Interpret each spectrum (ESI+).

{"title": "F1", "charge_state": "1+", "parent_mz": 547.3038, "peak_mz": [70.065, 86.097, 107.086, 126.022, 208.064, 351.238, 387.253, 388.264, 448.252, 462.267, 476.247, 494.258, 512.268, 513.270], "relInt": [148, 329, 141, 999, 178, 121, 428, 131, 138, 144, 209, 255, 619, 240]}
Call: Ion formula probably C26H47N2O8S+. This ion alone may not settle the call. Observed at 3.4 min.
Peaks:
  m/z 512.268 C26H42NO7S+ (loss of H2O + NH3)
  m/z 494.258 C26H40NO6S+ (loss of 2 H2O + NH3)
  m/z 476.247 C26H38NO5S+ (loss of H9NO3)
  m/z 448.252 C25H38NO4S+ (loss of CH9NO4)
  m/z 208.064 C7H14NO4S+
  m/z 126.022 C2H8NO3S+
  m/z 107.086 C8H11+
  m/z 86.097 C5H12N+
  m/z 70.065 C4H8N+

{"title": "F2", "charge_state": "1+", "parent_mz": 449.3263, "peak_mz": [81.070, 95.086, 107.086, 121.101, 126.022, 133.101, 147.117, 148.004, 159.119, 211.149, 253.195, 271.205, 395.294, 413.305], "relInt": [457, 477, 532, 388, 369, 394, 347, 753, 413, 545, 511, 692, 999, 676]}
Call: Neutral losses: 2 H2O to 413.305, 3 H2O to 395.294. Fragments with one fitting formula: 147.117 C11H15+, 133.101 C10H13+, 121.101 C9H13+, 107.086 C8H11+, 95.086 C7H11+, 81.070 C6H9+. Formula: undetermined. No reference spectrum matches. Observed at 3.6 min.

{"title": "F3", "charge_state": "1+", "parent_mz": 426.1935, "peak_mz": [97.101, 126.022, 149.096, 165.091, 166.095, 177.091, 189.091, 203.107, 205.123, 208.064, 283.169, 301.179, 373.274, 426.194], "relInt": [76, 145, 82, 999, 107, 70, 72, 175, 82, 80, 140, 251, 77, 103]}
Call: Ion C21H32NO6S+, likely [M+H]+ of C21H31NO6S; structure open. Observed at 3.4 min.
Peaks:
  m/z 426.194 precursor
  m/z 301.179 C19H25O3+
  m/z 283.169 C19H23O2+
  m/z 208.064 C7H14NO4S+
  m/z 205.123 C13H17O2+
  m/z 203.107 C13H15O2+
  m/z 189.091 C12H13O2+
  m/z 177.091 C11H13O2+
  m/z 165.091 C10H13O2+
  m/z 149.096 C10H13O+
  m/z 126.022 C2H8NO3S+
  m/z 97.101 C7H13+

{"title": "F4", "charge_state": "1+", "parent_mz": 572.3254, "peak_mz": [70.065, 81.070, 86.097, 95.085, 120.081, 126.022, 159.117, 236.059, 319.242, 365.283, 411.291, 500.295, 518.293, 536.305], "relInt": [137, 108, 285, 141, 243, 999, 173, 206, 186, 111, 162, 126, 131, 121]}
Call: Ion C29H50NO8S+, likely [M+H]+ of C29H49NO8S; structure open. Class: Steroids and steroid derivatives. Observed at 3.5 min.
Peaks:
  m/z 536.305 C29H46NO6S+ (loss of 2 H2O)
  m/z 518.293 C29H44NO5S+ (loss of 3 H2O)
  m/z 365.283 C26H37O+
  m/z 236.059 C8H14NO5S+
  m/z 159.117 C12H15+
  m/z 126.022 C2H8NO3S+
  m/z 120.081 C8H10N+
  m/z 95.085 C7H11+
  m/z 86.097 C5H12N+
  m/z 81.070 C6H9+
  m/z 70.065 C4H8N+

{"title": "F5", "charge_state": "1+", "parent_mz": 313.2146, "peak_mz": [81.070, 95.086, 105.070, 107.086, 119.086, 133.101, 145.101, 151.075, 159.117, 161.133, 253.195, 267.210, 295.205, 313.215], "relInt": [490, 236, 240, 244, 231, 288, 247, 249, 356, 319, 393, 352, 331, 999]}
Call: Neutral losses: H2O to 295.205, CH2O2 to 267.210, C2H4O2 to 253.195. Fragments with one fitting formula: 161.133 C12H17+, 159.117 C12H15+, 145.101 C11H13+, 133.101 C10H13+, 119.086 C9H11+, 107.086 C8H11+, 105.070 C8H9+, 95.086 C7H11+, 81.070 C6H9+. Formula: undetermined. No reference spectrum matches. Observed at 3.6 min.

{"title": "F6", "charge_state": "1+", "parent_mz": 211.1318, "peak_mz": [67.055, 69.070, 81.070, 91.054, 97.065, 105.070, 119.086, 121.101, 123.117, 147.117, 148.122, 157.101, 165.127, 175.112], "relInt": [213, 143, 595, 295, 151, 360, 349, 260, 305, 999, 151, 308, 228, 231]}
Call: A weak lead: FA 12:2;O2, C12H20O4, [M+H-H2O]+. Observed at 3.5 min.
Peaks:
  m/z 175.112 C12H15O+ (loss of 2 H2O)
  m/z 165.127 C11H17O+ (loss of CH2O2)
  m/z 157.101 C12H13+ (loss of 3 H2O)
  m/z 147.117 C11H15+ (loss of CH2O2 + H2O)
  m/z 123.117 C9H15+ (loss of C3H4O3)
  m/z 121.101 C9H13+ (loss of C3H6O3)
  m/z 119.086 C9H11+ (loss of C3H8O3)
  m/z 105.070 C8H9+
  m/z 97.065 C6H9O+
  m/z 91.054 C7H7+
  m/z 81.070 C6H9+
  m/z 69.070 C5H9+
  m/z 67.055 C5H7+

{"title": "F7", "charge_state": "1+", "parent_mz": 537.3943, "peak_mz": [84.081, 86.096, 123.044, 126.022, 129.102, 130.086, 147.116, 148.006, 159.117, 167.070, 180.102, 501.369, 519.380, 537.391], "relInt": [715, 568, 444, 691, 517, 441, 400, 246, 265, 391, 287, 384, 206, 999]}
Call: Ion C30H53N2O6+, likely [M+H]+ of C30H52N2O6; structure open. Class: Steroids and steroid derivatives. Observed at 3.5 min.
Peaks:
  m/z 537.391 precursor
  m/z 519.380 C30H51N2O5+ (loss of H2O)
  m/z 501.369 C30H49N2O4+ (loss of 2 H2O)
  m/z 180.102 C10H14NO2+
  m/z 167.070 C9H11O3+
  m/z 159.117 C12H15+
  m/z 147.116 C11H15+
  m/z 130.086 C6H12NO2+
  m/z 129.102 C6H13N2O+
  m/z 123.044 C7H7O2+
  m/z 86.096 C5H12N+
  m/z 84.081 C5H10N+
Chance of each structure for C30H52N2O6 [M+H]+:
  Lys-CA, CC(CCC(=O)NC(CCCCN)C(=O)O)C1CCC2C3C(O)CC4CC(O)CCC4(C)C3CC(O)C12C: 10%
  Lys-bMCA, CC(CCC(=O)NC(CCCCN)C(=O)O)C1CCC2C3C(O)C(O)C4CC(O)CCC4(C)C3CCC12C (in silico): 6%
  something else: 84%

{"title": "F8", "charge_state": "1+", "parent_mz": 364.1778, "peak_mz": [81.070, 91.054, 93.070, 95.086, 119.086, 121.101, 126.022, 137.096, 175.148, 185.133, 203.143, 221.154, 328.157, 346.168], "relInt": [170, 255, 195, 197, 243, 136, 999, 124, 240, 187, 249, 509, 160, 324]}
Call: A weak lead: FA 14:2;O2 amide of taurine, C16H29NO6S, [M+H]+. Observed at 3.4 min.
Peaks:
  m/z 346.168 C16H28NO5S+ (loss of H2O)
  m/z 328.157 C16H26NO4S+ (loss of 2 H2O)
  m/z 221.154 C14H21O2+
  m/z 203.143 C14H19O+
  m/z 185.133 C14H17+
  m/z 175.148 C13H19+
  m/z 137.096 C9H13O+
  m/z 126.022 C2H8NO3S+
  m/z 121.101 C9H13+
  m/z 119.086 C9H11+
  m/z 95.086 C7H11+
  m/z 93.070 C7H9+
  m/z 91.054 C7H7+
  m/z 81.070 C6H9+

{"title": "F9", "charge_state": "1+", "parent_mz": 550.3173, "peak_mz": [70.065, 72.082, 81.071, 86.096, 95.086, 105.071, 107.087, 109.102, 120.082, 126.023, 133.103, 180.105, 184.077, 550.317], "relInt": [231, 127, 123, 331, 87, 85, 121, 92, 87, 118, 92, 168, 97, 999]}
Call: A weak lead: PC 18:1;O2, C26H50NO10P, [M+H-H2O]+. This scan alone may not settle the call. Observed at 3.5 min.
Peaks:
  m/z 550.317 precursor
  m/z 184.077 C12H10NO+
  m/z 133.103 C10H13+
  m/z 109.102 C8H13+
  m/z 107.087 C8H11+
  m/z 105.071 C8H9+
  m/z 95.086 C7H11+
  m/z 86.096 C5H12N+
  m/z 81.071 C6H9+
  m/z 72.082 C4H10N+
  m/z 70.065 C4H8N+

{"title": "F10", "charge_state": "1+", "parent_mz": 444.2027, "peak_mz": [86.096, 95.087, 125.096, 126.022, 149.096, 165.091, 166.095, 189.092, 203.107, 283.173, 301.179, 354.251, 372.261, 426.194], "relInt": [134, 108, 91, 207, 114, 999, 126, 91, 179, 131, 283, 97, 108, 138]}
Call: Neutral losses: H2O to 426.194. Fragments with one fitting formula: 95.087 C7H11+, 86.096 C5H12N+. Tentative formulas, best first: C21H34NO7S+ 0.18. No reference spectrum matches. Observed at 3.4 min.

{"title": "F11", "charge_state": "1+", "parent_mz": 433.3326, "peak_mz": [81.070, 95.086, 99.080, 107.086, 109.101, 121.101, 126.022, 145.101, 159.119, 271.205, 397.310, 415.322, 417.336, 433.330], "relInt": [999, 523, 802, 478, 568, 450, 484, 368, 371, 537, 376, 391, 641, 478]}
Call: Neutral losses: H2O to 415.322, 2 H2O to 397.310. Fragments with one fitting formula: 145.101 C11H13+, 121.101 C9H13+, 109.101 C8H13+, 107.086 C8H11+, 95.086 C7H11+, 81.070 C6H9+. Formula: undetermined. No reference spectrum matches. Observed at 3.5 min.

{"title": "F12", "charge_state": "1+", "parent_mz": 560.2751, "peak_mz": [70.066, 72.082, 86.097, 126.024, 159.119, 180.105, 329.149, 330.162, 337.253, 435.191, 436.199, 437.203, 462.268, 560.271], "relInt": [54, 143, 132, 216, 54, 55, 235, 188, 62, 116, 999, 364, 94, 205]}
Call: Fragments with one fitting formula: 86.097 C5H12N+, 72.082 C4H10N+, 70.066 C4H8N+. Formula: undetermined. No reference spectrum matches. Observed at 3.6 min.

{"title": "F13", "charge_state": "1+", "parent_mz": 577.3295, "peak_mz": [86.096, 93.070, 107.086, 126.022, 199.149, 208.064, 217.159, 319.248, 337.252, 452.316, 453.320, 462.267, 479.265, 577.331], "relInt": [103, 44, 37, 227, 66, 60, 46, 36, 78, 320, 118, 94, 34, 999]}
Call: Ion formula probably C31H49N2O6S+. Class: Steroids and steroid derivatives. Observed at 3.5 min.
Peaks:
  m/z 577.331 precursor
  m/z 479.265 C30H39O3S+ (loss of CH10N2O3)
  m/z 217.159 C15H21O+
  m/z 208.064 C7H14NO4S+
  m/z 199.149 C15H19+
  m/z 126.022 C2H8NO3S+
  m/z 107.086 C8H11+
  m/z 93.070 C7H9+
  m/z 86.096 C5H12N+

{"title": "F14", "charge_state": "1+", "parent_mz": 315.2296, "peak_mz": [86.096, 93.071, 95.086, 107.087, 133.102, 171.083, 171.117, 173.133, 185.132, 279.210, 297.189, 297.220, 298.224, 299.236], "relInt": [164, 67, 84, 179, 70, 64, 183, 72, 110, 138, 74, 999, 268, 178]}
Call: Neutral losses: H2O to 297.220, 2 H2O to 279.210. Fragments with one fitting formula: 173.133 C13H17+, 171.117 C13H15+, 133.102 C10H13+, 107.087 C8H11+, 95.086 C7H11+, 93.071 C7H9+, 86.096 C5H12N+. Often a marker: 86.096 (leucine or isoleucine immonium); isomers are possible. Formula: undetermined. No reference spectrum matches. Observed at 3.5 min.

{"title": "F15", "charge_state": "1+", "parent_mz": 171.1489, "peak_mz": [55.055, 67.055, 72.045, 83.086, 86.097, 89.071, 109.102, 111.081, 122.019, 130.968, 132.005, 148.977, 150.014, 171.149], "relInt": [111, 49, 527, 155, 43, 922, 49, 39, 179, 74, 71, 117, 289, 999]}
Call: Tentatively 3-Cyclohexyl-1,1-dimethylurea, CN(C)C(=O)NC1CCCCC1 (C9H18N2O, [M+H]+). Observed at 3.5 min.
Peaks:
  m/z 171.149 precursor
  m/z 111.081 C7H11O+ (loss of C2H8N2)
  m/z 109.102 C8H13+ (loss of CH6N2O)
  m/z 89.071 C3H9N2O+ (loss of C6H10)
  m/z 86.097 C5H12N+ (loss of C4H7NO)
  m/z 83.086 C6H11+ (loss of C3H8N2O)
  m/z 72.045 C3H6NO+ (loss of C6H13N)
  m/z 67.055 C5H7+
  m/z 55.055 C4H7+
Chance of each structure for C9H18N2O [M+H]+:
  3-Cyclohexyl-1,1-dimethylurea, CN(C)C(=O)NC1CCCCC1: 62%
  something else: 38%

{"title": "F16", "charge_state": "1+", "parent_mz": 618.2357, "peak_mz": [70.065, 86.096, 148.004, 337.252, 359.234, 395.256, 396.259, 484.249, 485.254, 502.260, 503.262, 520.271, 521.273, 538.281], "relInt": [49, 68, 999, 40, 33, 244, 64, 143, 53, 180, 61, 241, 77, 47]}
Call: [M+Na]+ of C26H45NO10S2; a weak lead is 3-Sulfocholyltaurine, CC(CCC(=O)NCCS(=O)(=O)O)C1CCC2C3C(O)CC4CC(OS(=O)(=O)O)CCC4(C)C3CC(O)C12C or something close to it. Class: Steroids and steroid derivatives. Observed at 3.4 min.
Peaks:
  m/z 538.281 C26H45NNaO7S+ (loss of SO3)
  m/z 520.271 C26H43NNaO6S+ (loss of H2O4S)
  m/z 86.096 C5H12N+
  m/z 70.065 C4H8N+
Chance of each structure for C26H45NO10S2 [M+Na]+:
  3-Sulfocholyltaurine, CC(CCC(=O)NCCS(=O)(=O)O)C1CCC2C3C(O)CC4CC(OS(=O)(=O)O)CCC4(C)C3CC(O)C12C: 14%
  CC(CCC(=O)NCCS(=O)(=O)O)C1CCC2C3C(OS(=O)(=O)O)CC4CC(O)CCC4(C)C3CC(O)C12C: 9%
  CC(CCC(=O)NCCS(=O)(=O)O)C1CCC2C3C(OS(=O)(=O)O)C(O)C4CC(O)CCC4(C)C3CCC12C: 7%
  something else: 70%

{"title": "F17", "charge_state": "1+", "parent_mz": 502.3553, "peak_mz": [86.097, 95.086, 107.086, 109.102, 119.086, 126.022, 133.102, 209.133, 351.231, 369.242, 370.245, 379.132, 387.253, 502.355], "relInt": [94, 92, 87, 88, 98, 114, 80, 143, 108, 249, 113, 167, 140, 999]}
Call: Fragments with one fitting formula: 133.102 C10H13+, 119.086 C9H11+, 109.102 C8H13+, 107.086 C8H11+, 95.086 C7H11+, 86.097 C5H12N+. Often a marker: 86.097 (leucine or isoleucine immonium); isomers are possible. Formula: undetermined. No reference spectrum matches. Observed at 3.5 min.

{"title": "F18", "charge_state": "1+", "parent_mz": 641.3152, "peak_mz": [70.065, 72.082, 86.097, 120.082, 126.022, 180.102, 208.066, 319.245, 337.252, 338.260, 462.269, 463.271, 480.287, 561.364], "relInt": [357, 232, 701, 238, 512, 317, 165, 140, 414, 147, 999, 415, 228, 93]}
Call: Fragments with one fitting formula: 86.097 C5H12N+, 72.082 C4H10N+, 70.065 C4H8N+. Often a marker: 86.097 (leucine or isoleucine immonium), 70.065 (proline immonium); isomers are possible. Formula: undetermined. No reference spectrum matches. Observed at 3.4 min.

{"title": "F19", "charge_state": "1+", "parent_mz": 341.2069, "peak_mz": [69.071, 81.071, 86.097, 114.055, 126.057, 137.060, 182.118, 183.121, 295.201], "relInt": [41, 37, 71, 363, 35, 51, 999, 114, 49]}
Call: Ion C17H29N2O5+, likely [M+H]+ of C17H28N2O5; structure open. Class: Carboxylic acids and derivatives. This scan alone may not settle the call. Observed at 3.5 min.
Peaks:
  m/z 295.201 C16H27N2O3+ (loss of CH2O2)
  m/z 182.118 C10H16NO2+
  m/z 137.060 C8H9O2+
  m/z 114.055 C5H8NO2+
  m/z 86.097 C5H12N+
  m/z 69.071 C5H9+

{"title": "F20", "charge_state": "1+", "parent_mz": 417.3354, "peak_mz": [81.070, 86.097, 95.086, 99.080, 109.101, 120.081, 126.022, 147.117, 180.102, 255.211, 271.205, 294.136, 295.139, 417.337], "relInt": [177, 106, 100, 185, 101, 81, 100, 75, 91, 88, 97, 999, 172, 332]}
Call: Fragments with one fitting formula: 147.117 C11H15+, 120.081 C8H10N+, 109.101 C8H13+, 95.086 C7H11+, 86.097 C5H12N+, 81.070 C6H9+. Formula: undetermined. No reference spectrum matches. Observed at 3.4 min.

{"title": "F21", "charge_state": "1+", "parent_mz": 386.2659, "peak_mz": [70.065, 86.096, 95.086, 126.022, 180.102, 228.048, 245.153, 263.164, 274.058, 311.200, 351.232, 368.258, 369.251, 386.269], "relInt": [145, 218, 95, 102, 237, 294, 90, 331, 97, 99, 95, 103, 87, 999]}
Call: Ion formula probably C24H36NO3+. This scan alone may not settle the call. Observed at 3.4 min.
Peaks:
  m/z 386.269 precursor
  m/z 368.258 C24H34NO2+ (loss of H2O)
  m/z 351.232 C24H31O2+ (loss of H2O + NH3)
  m/z 311.200 C21H27O2+ (loss of C3H9NO)
  m/z 263.164 C16H23O3+
  m/z 245.153 C16H21O2+
  m/z 180.102 C10H14NO2+
  m/z 95.086 C7H11+
  m/z 86.096 C5H12N+
  m/z 70.065 C4H8N+

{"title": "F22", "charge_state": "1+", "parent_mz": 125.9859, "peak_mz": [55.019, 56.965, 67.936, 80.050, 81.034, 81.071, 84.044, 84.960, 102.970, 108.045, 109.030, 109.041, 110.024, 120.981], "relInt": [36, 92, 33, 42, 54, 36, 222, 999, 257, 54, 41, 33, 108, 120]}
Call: Probably not a sample metabolite as such: calcium adduct ion, CaC3H4NO2+. Observed at 3.4 min.

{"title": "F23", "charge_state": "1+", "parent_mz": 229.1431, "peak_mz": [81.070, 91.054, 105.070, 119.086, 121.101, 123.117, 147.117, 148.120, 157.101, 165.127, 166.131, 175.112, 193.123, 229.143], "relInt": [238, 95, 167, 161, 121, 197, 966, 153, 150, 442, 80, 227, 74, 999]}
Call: Likely the lipid FA 12:2;O2 (C12H20O4, [M+H]+). Observed at 3.6 min.
Peaks:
  m/z 229.143 precursor
  m/z 193.123 C12H17O2+ (loss of 2 H2O)
  m/z 175.112 C12H15O+ (loss of 3 H2O)
  m/z 165.127 C11H17O+ (loss of CH2O2 + H2O)
  m/z 157.101 C12H13+ (loss of H8O4)
  m/z 147.117 C11H15+ (loss of CH6O4)
  m/z 123.117 C9H15+
  m/z 121.101 C9H13+
  m/z 119.086 C9H11+
  m/z 105.070 C8H9+
  m/z 91.054 C7H7+
  m/z 81.070 C6H9+

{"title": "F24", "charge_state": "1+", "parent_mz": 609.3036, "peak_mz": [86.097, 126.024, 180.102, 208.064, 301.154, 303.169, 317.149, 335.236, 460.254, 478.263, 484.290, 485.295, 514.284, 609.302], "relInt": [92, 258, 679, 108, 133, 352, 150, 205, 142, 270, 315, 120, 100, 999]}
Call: Fragments with one fitting formula: 86.097 C5H12N+. Formula: undetermined. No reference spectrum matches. Observed at 3.5 min.

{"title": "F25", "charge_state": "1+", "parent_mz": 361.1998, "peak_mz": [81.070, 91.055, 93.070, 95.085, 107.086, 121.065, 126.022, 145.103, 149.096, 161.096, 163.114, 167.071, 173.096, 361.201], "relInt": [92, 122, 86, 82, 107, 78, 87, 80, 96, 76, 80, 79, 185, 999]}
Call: Fragments with one fitting formula: 107.086 C8H11+, 95.085 C7H11+, 93.070 C7H9+, 91.055 C7H7+, 81.070 C6H9+. Often a marker: 91.055 (benzyl or tropylium); isomers are possible. Formula: undetermined. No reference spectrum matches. Observed at 3.5 min.

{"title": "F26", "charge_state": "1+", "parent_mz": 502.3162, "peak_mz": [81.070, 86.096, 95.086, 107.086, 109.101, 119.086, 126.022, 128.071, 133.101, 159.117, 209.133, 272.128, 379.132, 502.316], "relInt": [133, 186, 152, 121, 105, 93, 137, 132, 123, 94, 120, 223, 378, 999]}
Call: Ion formula C29H44NO6+; adduct and structure open. Observed at 3.4 min.
Peaks:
  m/z 502.316 precursor
  m/z 272.128 C16H18NO3+
  m/z 209.133 C16H17+
  m/z 159.117 C12H15+
  m/z 133.101 C10H13+
  m/z 128.071 C6H10NO2+
  m/z 119.086 C9H11+
  m/z 109.101 C8H13+
  m/z 107.086 C8H11+
  m/z 95.086 C7H11+
  m/z 86.096 C5H12N+
  m/z 81.070 C6H9+

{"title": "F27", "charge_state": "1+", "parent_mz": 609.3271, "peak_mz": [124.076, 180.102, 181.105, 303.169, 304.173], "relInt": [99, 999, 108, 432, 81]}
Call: Ion formula probably C33H45N4O7+. Class: Tetrapyrroles and derivatives. Observed at 3.6 min.
Peaks:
  m/z 303.169 C17H23N2O3+
  m/z 180.102 C10H14NO2+
  m/z 124.076 C7H10NO+

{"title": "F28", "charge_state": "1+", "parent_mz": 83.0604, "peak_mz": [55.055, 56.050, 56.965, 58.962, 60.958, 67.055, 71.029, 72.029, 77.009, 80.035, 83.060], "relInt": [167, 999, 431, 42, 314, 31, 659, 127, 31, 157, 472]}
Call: Ion formula C4H7N2+; adduct and structure open. This scan alone may not settle the call. Observed at 3.5 min.

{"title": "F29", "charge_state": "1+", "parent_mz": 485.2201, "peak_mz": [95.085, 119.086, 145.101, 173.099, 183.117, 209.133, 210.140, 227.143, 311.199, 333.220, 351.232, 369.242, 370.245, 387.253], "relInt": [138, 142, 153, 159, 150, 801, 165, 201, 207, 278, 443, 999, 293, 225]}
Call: Ion C24H37O8S+, likely [M+H]+ of C24H36O8S; structure open. Class: Steroids and steroid derivatives. Observed at 3.5 min.
Peaks:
  m/z 387.253 C24H35O4+ (loss of H2O4S)
  m/z 311.199 C21H27O2+
  m/z 227.143 C16H19O+
  m/z 209.133 C16H17+
  m/z 183.117 C14H15+
  m/z 173.099 C9H17OS+
  m/z 145.101 C11H13+
  m/z 119.086 C9H11+
  m/z 95.085 C7H11+

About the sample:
Organism: Mus musculus
Instrument: Q-Exactive
Preparation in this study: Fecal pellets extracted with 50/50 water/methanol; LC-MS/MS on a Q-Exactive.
Medium: high-fat diet
Cage: 10
Dose: 4 weeks
Setting: In chamber
Time: collection 7
Material: feces
Treatment: intermittent hypoxia (IHH)
Latitude and longitude as deposited: 32.84 N, 117.26 W
Extract: 50/50 water/methanol
Genotype: LDLR knockout
Project: Mouse Fecal Metabolites
